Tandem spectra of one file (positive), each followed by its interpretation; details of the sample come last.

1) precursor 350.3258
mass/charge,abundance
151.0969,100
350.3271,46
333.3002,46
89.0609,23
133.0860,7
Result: [M+NH4]+ of C19H40O4; a weak lead is 2-[2-(2-tridecoxyethoxy)ethoxy]ethanol, CCCCCCCCCCCCCOCCOCCOCCO or something close to it. Likely class: Organooxygen compounds. Eluted at 2.3 min.
Assigned peaks: 151.0969 = C6H15O4+ | 333.3002 = C19H41O4+ (loss of NH3) | 350.3271 = C19H44NO4+ (precursor)
Candidates for C19H40O4 [M+NH4]+, with the chance of each: 2-[2-(2-tridecoxyethoxy)ethoxy]ethanol, CCCCCCCCCCCCCOCCOCCOCCO (0.51) | other (0.49)

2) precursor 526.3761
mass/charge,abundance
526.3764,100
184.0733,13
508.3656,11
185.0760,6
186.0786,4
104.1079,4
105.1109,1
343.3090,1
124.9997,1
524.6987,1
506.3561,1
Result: Precursor loses H2O to 508.3656. Small ions: 104.1079 C5H14NO+. Often a marker: 104.1079 (choline); isomers are possible. Eluted at 2.3 min.

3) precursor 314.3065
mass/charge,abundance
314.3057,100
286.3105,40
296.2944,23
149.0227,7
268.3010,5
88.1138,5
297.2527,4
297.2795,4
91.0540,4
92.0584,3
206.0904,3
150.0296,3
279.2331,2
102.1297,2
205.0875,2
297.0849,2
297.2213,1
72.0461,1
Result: Likely formula C19H39NO2 ([M+H]+, ion C19H40NO2+). Eluted at 2.9 min.
Assigned peaks: 91.0540 = C7H7+ | 268.3010 = C18H38N+ (loss of CH2O2) | 286.3105 = C18H40NO+ (loss of CO) | 296.2944 = C19H38NO+ (loss of H2O) | 297.2795 = C19H37O2+ (loss of NH3) | 314.3057 = C19H40NO2+ (precursor)
Candidates for C19H39NO2 [M+H]+, with the chance of each: N-(1-hydroxyoctadecan-2-yl)formamide, CCCCCCCCCCCCCCCCC(CO)NC=O (0.16) | other (0.84)

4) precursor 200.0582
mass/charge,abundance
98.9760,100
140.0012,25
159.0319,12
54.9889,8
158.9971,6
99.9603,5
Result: Likely calcium adduct ion: CaC7H14NO3+. Eluted at 3.0 min.

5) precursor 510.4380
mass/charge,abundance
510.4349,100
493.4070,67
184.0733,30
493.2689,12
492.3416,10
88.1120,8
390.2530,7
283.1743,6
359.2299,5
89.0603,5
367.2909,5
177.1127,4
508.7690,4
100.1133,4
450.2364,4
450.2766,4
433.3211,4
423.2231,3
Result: Small ions: 89.0603 C4H9O2+, 88.1120 C5H14N+. Eluted at 3.1 min.

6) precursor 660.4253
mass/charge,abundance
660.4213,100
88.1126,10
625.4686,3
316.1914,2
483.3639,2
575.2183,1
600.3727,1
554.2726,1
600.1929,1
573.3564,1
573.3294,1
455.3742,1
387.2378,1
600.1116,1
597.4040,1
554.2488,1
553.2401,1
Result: Tentative formulas, best first: C41H58NO6+, score 0.20. Small ions: 88.1126 C5H14N+. Eluted at 3.1 min.

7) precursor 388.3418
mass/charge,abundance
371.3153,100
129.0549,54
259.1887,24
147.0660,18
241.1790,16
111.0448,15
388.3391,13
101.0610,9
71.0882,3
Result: [M+NH4]+ of C22H42O4, probably Di(2-ethylhexyl) adipate, CCCCC(CC)COC(=O)CCCCC(=O)OCC(CC)CCCC. Likely class: Fatty Acyls. Eluted at 3.3 min.
Assigned peaks: 111.0448 = C6H7O2+ | 129.0549 = C6H9O3+ | 147.0660 = C6H11O4+ | 371.3153 = C22H43O4+ (loss of NH3) | 388.3391 = C22H46NO4+ (precursor)
Candidates for C22H42O4 [M+NH4]+, with the chance of each: Di(2-ethylhexyl) adipate, CCCCC(CC)COC(=O)CCCCC(=O)OCC(CC)CCCC (0.85) | Dioctyl adipate, CCCCCCCCOC(=O)CCCCC(=O)OCCCCCCCC (0.07) | other (0.08)

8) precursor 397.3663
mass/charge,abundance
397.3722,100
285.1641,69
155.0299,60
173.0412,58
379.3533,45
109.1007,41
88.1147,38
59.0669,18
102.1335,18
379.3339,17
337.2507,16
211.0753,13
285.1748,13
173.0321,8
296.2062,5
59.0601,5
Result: Small ions: 109.1007 C8H13+, 59.0601 C2H7N2+. Eluted at 3.9 min.

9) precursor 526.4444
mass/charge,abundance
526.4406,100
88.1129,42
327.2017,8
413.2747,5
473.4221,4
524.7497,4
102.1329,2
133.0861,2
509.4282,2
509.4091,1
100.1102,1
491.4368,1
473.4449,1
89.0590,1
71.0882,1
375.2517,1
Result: Tentative formulas, best first: C31H60NO5+, score 0.26. Small ions: 88.1129 C5H14N+. Eluted at 4.0 min.

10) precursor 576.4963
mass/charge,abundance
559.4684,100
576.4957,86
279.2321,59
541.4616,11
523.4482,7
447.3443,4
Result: Tentative formulas, best first: C34H67NNaO4+, score 0.24. Precursor loses H2O + NH3 to 541.4616. Eluted at 4.0 min.

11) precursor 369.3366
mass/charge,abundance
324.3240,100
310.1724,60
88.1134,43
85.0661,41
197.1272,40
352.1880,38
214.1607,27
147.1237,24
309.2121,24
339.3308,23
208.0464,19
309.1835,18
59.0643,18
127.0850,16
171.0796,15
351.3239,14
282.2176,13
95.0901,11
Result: Tentative composition C23H45O3+. A better scan would help confirm this. Eluted at 4.0 min.

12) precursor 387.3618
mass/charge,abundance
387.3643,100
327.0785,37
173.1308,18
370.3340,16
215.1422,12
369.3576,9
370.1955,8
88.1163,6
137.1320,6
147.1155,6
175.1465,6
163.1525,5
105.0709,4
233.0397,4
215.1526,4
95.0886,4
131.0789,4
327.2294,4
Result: Small ions: 137.1320 C10H17+, 105.0709 C8H9+. Eluted at 4.2 min.

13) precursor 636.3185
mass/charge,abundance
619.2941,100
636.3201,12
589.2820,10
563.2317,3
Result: Tentative formulas, best first: C33H50NO9S+, score 0.15; C38H46F3NO2P+, score 0.11. Precursor loses NH3 to 619.2941. Eluted at 4.2 min.

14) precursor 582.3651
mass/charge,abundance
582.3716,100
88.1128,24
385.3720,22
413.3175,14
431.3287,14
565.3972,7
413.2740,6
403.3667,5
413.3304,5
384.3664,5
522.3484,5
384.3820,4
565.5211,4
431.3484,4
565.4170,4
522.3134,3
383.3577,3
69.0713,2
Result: Small ions: 88.1128 C5H14N+. Eluted at 4.4 min.

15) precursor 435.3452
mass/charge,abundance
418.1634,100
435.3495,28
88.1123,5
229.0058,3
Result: Tentative composition C27H47O4+. A better scan would help confirm this. Much of the strong signal is not assigned to this ion. Eluted at 4.5 min.

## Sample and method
Organism or sample type: Homo sapiens
Treatment: rest
Material: plasma
Method: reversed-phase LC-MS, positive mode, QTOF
Clinical group: healthy control
Data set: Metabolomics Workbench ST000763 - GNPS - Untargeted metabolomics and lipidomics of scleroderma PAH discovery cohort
